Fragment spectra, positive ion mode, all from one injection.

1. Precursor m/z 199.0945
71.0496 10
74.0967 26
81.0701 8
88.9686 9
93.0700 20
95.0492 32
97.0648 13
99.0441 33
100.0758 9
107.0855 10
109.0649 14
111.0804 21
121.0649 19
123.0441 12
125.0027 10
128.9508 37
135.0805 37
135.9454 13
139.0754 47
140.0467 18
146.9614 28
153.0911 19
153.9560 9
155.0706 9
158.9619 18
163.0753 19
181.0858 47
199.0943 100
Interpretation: By mass alone: 155.0706 C8H11O3+, 71.0496 C4H7O+. No formula scored well. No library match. Retention time: 0.6 min.

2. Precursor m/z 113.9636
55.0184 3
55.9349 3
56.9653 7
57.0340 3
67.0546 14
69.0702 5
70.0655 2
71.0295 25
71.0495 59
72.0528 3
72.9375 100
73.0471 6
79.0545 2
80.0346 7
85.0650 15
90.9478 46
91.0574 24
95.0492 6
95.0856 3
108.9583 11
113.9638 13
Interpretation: Reads as iron adduct ion (FeC2H4NO+). Estimated probability 0.97. Retention time: 0.6 min.

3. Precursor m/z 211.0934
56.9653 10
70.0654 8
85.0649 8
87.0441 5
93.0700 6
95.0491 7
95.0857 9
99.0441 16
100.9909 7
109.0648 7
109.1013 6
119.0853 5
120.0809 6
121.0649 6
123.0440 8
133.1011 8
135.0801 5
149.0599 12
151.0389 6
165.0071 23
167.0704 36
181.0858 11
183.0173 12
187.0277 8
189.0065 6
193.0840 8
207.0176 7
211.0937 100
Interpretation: Mass differences fit H2O to 193.0840. By mass alone: 109.1013 C8H13+, 95.0857 C7H11+, 87.0441 C4H7O2+. No formula scored well. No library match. Retention time: 0.6 min.

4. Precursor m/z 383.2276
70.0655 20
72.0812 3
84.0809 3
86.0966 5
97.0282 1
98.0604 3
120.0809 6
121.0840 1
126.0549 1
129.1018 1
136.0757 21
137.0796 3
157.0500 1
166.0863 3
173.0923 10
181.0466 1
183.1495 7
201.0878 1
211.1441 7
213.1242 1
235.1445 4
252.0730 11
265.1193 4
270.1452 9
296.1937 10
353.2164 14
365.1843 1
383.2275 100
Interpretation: Likely formula C16H32N4O5 ([M+Na]+, ion C16H32N4NaO5+). Another ion of the same compound would help confirm this. Estimated probability 0.79. Retention time: 0.6 min.
Peak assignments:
- 70.0655: C4H8N+
- 72.0812: C4H10N+
- 84.0809: C5H10N+
- 86.0966: C5H12N+
- 97.0282: C5H5O2+
- 98.0604: C5H8NO+
- 120.0809: C8H10N+
- 126.0549: C6H8NO2+
- 129.1018: C6H13N2O+
- 136.0757: C8H10NO+
- 166.0863: C9H12NO2+
- 173.0923: C7H13N2O3+
- 181.0466: C7H10NaO4+
- 183.1495: C10H19N2O+
- 211.1441: C11H19N2O2+
- 235.1445: C13H19N2O2+
- 296.1937: C13H27N3NaO3+ (loss of C3H5NO2)
- 353.2164: C15H30N4NaO4+ (loss of CH2O)
- 383.2275: precursor

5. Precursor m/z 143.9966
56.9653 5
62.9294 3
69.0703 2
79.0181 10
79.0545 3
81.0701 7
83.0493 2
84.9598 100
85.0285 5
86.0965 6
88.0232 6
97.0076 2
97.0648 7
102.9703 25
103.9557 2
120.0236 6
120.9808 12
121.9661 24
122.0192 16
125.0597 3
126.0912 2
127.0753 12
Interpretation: Reads as inorganic or metal-containing ion. Estimated probability 0.80. Retention time: 0.6 min.

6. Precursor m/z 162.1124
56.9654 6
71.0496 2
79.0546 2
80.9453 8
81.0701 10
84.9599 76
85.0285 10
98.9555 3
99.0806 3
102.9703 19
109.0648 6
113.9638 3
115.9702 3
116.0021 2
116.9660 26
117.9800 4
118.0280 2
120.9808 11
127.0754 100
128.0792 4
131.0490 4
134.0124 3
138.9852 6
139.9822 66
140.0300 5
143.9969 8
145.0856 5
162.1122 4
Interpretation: Likely formula C7H12O3 ([M+NH4]+, ion C7H16NO3+). Some main peaks are unassigned, so the spectrum may be mixed. Retention time: 0.6 min.

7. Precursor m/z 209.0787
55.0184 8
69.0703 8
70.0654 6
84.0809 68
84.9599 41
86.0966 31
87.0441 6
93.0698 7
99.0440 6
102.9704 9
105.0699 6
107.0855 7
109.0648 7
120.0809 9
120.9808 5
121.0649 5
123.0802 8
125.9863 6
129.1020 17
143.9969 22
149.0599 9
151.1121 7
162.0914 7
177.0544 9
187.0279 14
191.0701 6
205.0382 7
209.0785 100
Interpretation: By mass alone: 107.0855 C8H11+, 93.0698 C7H9+, 87.0441 C4H7O2+, 70.0654 C4H8N+, 69.0703 C5H9+, 55.0184 C3H3O+. No formula scored well. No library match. Retention time: 0.7 min.

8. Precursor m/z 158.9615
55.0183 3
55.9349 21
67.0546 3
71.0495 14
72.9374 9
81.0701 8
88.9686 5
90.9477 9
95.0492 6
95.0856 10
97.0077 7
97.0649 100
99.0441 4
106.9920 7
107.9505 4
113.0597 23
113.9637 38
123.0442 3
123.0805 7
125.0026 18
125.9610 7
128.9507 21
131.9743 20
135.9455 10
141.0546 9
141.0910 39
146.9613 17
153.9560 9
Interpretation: Reads as inorganic or metal-containing ion. Estimated probability 0.80. Retention time: 0.7 min.

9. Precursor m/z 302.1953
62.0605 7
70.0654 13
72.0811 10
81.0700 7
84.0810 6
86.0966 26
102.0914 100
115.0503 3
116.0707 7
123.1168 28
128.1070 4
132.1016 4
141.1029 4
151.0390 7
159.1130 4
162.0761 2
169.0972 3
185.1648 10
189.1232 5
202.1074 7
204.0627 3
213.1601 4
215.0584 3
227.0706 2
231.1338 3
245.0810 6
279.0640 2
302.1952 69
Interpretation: Best ion formula, uncertain: C15H28NO5+. Estimated probability 0.74. Retention time: 0.7 min.
Peak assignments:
- 62.0605: C2H8NO+
- 70.0654: C4H8N+
- 72.0811: C4H10N+
- 81.0700: C6H9+
- 84.0810: C5H10N+
- 86.0966: C5H12N+
- 102.0914: C5H12NO+
- 116.0707: C5H10NO2+
- 123.1168: C9H15+
- 151.0390: C8H7O3+
- 202.1074: C9H16NO4+
- 302.1952: precursor
Ranked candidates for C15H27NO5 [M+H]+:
- 0.18 CC1(C)CC(OC(=O)CCC(=O)O)CC(C)(C)N1CCO
- 0.05 CCON1C(C)(C)CC(OC(=O)CCC(=O)O)CC1(C)C
- 0.77 none of these

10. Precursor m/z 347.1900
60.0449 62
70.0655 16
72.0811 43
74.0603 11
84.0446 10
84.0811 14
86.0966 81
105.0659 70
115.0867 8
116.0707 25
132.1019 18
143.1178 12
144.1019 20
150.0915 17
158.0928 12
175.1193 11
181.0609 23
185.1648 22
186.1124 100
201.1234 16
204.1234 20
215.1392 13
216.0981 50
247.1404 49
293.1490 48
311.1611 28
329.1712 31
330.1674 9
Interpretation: By mass alone: 116.0707 C5H10NO2+, 115.0867 C5H11N2O+, 105.0659 C3H9N2O2+, 86.0966 C5H12N+, 84.0811 C5H10N+, 84.0446 C4H6NO+, 74.0603 C3H8NO+, 72.0811 C4H10N+, 70.0655 C4H8N+, 60.0449 C2H6NO+. Often a marker: 86.0966 (leucine or isoleucine immonium), 70.0655 (proline immonium); isomers are possible. No formula scored well. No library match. Retention time: 0.7 min.

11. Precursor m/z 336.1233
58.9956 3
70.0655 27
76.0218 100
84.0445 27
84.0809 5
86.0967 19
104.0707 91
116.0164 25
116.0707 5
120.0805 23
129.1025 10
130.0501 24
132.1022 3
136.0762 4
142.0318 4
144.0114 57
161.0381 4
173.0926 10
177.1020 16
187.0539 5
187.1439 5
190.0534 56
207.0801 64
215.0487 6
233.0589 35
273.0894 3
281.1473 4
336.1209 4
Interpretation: Likely Glutathione ethyl ester, CCOC(=O)CNC(=O)C(CS)NC(=O)CCC(N)C(=O)O or a close isomer (C12H21N3O6S, [M+H]+). Class: Carboxylic acids and derivatives. Estimated probability 0.70. Retention time: 0.7 min.
Peak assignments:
- 70.0655: C4H8N+
- 76.0218: C2H6NS+
- 84.0445: C4H6NO+
- 84.0809: C5H10N+
- 86.0967: C5H12N+
- 104.0707: C4H10NO2+
- 116.0164: C4H6NOS+
- 116.0707: C5H10NO2+
- 120.0805: C8H10N+
- 129.1025: C6H13N2O+
- 130.0501: C5H8NO3+
- 136.0762: C8H10NO+
- 142.0318: C6H8NOS+
- 144.0114: C5H6NO2S+
- 161.0381: C5H9N2O2S+
- 173.0926: C7H13N2O3+
- 177.1020: C10H13N2O+
- 187.0539: C7H11N2O2S+
- 187.1439: C9H19N2O2+
- 190.0534: C7H12NO3S+
- 207.0801: C7H15N2O3S+
- 215.0487: C8H11N2O3S+
- 233.0589: C8H13N2O4S+
- 336.1209: precursor
Ranked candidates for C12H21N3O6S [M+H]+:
- 0.70 Glutathione ethyl ester, CCOC(=O)CNC(=O)C(CS)NC(=O)CCC(N)C(=O)O
- 0.30 none of these

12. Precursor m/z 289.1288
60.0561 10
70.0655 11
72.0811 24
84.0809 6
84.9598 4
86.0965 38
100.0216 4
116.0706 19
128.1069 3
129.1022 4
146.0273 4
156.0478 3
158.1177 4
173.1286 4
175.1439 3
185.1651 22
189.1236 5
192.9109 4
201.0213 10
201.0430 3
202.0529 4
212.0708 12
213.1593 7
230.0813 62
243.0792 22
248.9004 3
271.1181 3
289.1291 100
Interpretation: By mass alone: 116.0706 C5H10NO2+, 86.0965 C5H12N+, 84.0809 C5H10N+, 72.0811 C4H10N+, 70.0655 C4H8N+. Often a marker: 86.0965 (leucine or isoleucine immonium), 70.0655 (proline immonium); isomers are possible. Candidate ion formulas, none certain: C14H17N4O3+, score 0.18. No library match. Retention time: 0.7 min.

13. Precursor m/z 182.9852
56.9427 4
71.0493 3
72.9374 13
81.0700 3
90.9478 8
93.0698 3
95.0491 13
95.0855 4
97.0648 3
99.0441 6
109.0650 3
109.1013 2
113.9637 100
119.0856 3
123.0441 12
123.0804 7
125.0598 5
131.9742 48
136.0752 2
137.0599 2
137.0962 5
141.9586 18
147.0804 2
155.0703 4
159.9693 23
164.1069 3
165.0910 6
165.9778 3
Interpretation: Reads as iron adduct ion (FeC5H7N2O2+). Estimated probability 0.93. Retention time: 0.7 min.

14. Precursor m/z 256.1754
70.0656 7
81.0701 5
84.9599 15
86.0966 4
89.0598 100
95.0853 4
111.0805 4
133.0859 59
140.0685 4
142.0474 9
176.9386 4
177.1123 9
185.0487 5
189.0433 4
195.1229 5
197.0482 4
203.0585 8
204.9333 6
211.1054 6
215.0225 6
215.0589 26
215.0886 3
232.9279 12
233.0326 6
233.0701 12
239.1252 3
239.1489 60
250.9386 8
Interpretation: Tentatively pentaethylene glycol, OCCOCCOCCOCCOCCO (C10H22O6, [M+NH4]+). Class: Organooxygen compounds. Estimated probability 0.53. Retention time: 0.7 min.
Peak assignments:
- 81.0701: C6H9+
- 89.0598: C4H9O2+
- 95.0853: C7H11+
- 111.0805: C7H11O+
- 177.1123: C8H17O4+ (loss of C2H9NO2)
- 195.1229: C8H19O5+ (loss of C2H7NO)
- 239.1489: C10H23O6+ (loss of NH3)
Ranked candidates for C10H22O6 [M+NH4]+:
- 0.53 pentaethylene glycol, OCCOCCOCCOCCOCCO
- 0.47 none of these

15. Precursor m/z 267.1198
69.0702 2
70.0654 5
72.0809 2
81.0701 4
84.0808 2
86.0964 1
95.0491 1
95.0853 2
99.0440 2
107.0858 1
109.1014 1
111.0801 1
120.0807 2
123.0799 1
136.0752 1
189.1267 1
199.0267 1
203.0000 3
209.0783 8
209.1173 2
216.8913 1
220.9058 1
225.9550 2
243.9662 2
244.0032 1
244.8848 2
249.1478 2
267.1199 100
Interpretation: By mass alone: 120.0807 C8H10N+, 109.1014 C8H13+, 107.0858 C8H11+, 95.0853 C7H11+, 86.0964 C5H12N+, 84.0808 C5H10N+, 81.0701 C6H9+, 72.0809 C4H10N+, 70.0654 C4H8N+, 69.0702 C5H9+. Often a marker: 120.0807 (phenylalanine immonium), 86.0964 (leucine or isoleucine immonium), 84.0808 (lysine or pipecolate immonium); isomers are possible. No formula scored well. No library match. Retention time: 0.7 min.

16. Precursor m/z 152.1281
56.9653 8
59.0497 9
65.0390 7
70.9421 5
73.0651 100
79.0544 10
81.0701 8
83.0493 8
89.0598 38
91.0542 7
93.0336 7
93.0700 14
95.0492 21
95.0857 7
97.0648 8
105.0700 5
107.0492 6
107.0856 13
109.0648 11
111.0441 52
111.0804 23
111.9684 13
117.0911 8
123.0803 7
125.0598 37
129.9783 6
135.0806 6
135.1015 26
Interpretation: Tentatively 2-(2-Ethoxyethoxy)ethanol, CCOCCOCCO (C6H14O3, [M+NH4]+). Retention time: 0.7 min.

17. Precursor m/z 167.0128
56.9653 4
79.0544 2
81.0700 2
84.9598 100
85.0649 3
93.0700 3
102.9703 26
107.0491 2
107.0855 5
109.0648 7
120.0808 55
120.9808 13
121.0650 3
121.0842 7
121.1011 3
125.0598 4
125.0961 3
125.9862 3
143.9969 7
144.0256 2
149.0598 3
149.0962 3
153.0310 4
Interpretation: Reads as calcium adduct ion (CaC5H7N2O2+). This scan alone may not settle the call. Estimated probability 0.84. Retention time: 0.7 min.

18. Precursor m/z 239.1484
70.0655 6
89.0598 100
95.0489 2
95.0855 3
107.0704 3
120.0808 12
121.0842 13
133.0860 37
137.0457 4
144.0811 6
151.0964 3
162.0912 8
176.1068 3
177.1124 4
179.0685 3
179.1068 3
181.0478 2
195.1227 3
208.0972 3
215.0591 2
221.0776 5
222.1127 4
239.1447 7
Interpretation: By mass alone: 120.0808 C8H10N+, 89.0598 C4H9O2+, 70.0655 C4H8N+. Often a marker: 89.0598 (polyethylene glycol unit); isomers are possible. Candidate ion formulas, none certain: C10H23O6+, score 0.24. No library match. Retention time: 0.7 min.

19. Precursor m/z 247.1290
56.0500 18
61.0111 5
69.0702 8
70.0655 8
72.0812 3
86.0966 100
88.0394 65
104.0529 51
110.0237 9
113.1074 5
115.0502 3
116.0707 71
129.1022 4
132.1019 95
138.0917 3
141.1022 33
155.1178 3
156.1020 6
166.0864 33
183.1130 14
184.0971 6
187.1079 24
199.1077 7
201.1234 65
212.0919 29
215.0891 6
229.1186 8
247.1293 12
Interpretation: [M+H]+ of C10H18N2O5; a weak lead is Asp-Ile, CCC(C)C(NC(=O)C(N)CC(=O)O)C(=O)O or something close to it. Class: Carboxylic acids and derivatives. Estimated probability 0.63. Retention time: 0.7 min.
Peak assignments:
- 56.0500: C3H6N+
- 69.0702: C5H9+
- 70.0655: C4H8N+
- 86.0966: C5H12N+
- 88.0394: C3H6NO2+
- 110.0237: C5H4NO2+
- 113.1074: C6H13N2+
- 116.0707: C5H10NO2+
- 132.1019: C6H14NO2+
- 141.1022: C7H13N2O+
- 156.1020: C8H14NO2+ (loss of C2H5NO3)
- 166.0864: C9H12NO2+ (loss of CH7NO3)
- 183.1130: C9H15N2O2+ (loss of CH2O2 + H2O)
- 184.0971: C9H14NO3+ (loss of CH5NO2)
- 187.1079: C8H15N2O3+ (loss of C2H4O2)
- 199.1077: C9H15N2O3+ (loss of CH4O2)
- 201.1234: C9H17N2O3+ (loss of CH2O2)
- 212.0919: C10H14NO4+ (loss of H2O + NH3)
- 229.1186: C10H17N2O4+ (loss of H2O)
- 247.1293: precursor
Ranked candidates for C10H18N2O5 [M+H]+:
- 0.63 Asp-Ile, CCC(C)C(NC(=O)C(N)CC(=O)O)C(=O)O
- 0.11 aspartylleucine, CC(C)CC(NC(=O)C(N)CC(=O)O)C(=O)O
- 0.26 none of these

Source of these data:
Organism or sample type: Homo sapiens
Acquired on: Q Exactive
Preparation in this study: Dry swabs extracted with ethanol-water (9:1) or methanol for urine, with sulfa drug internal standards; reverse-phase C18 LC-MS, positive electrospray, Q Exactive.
Sample: method: C18 positive ESI, Q Exactive; material: vagina; clinical group: healthy; extract: ethanol-water (9:1)
Title: Amerindians UrbanizationGradient
Tags: feces, urine, skin, urban
